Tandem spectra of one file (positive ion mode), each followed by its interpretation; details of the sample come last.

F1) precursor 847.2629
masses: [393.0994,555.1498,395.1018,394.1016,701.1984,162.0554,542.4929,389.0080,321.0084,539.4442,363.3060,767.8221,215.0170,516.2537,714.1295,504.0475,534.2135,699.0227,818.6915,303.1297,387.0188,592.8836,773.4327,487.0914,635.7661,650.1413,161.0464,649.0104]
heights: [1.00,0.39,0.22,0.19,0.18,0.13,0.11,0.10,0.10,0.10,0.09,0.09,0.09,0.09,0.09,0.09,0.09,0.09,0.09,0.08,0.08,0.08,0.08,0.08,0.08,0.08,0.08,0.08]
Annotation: Ion formula probably C38H48NaO20+. Eluted at 186 s.
Assigned peaks: 303.1297 C10H23O10+; 363.3060 C27H39+; 701.1984 C30H37O19+

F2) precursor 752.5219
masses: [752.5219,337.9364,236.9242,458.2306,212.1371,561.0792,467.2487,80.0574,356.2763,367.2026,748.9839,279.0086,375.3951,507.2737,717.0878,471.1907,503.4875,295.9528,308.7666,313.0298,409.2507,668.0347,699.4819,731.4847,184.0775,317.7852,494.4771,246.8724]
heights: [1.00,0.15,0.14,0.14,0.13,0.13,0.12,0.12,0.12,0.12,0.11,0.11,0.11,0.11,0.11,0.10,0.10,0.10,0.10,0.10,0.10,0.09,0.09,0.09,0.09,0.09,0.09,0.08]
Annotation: Ion formula probably C42H75NO8P+. Eluted at 397 s.

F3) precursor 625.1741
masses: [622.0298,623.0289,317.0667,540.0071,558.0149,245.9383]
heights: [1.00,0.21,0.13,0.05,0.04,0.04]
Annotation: Ion formula C28H33O16+; adduct and structure open. Much of the strong signal is not assigned to this ion. Eluted at 175 s.

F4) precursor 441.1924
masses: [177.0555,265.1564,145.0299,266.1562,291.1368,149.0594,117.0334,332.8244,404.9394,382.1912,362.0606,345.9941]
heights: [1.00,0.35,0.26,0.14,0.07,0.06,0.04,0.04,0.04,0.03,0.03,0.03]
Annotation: Likely formula C25H28O7 ([M+H]+, ion C25H29O7+). Eluted at 210 s.
Assigned peaks: 117.0334 C8H5O+; 149.0594 C9H9O2+; 177.0555 C10H9O3+; 291.1368 C20H19O2+

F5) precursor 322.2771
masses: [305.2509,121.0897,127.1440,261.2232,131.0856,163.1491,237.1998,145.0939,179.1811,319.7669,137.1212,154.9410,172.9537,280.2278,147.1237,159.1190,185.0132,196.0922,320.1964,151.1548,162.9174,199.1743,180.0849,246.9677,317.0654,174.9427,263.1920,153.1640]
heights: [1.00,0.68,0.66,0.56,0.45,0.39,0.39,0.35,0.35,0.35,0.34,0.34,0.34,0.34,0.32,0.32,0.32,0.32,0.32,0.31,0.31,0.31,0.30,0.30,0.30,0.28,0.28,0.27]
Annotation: Ion formula C20H36NO2+; adduct and structure open. This scan alone may not settle the call. Eluted at 359 s.

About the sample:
Species: Homo sapiens
Acquired on: impact
Clinical group: healthy
Method: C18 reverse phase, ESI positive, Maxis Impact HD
Time: day 2
Extract: ethanol-water (9:1)
Material: feces
Dataset: Malawi Legume Study
Keywords: Stool, metabolomics
Repository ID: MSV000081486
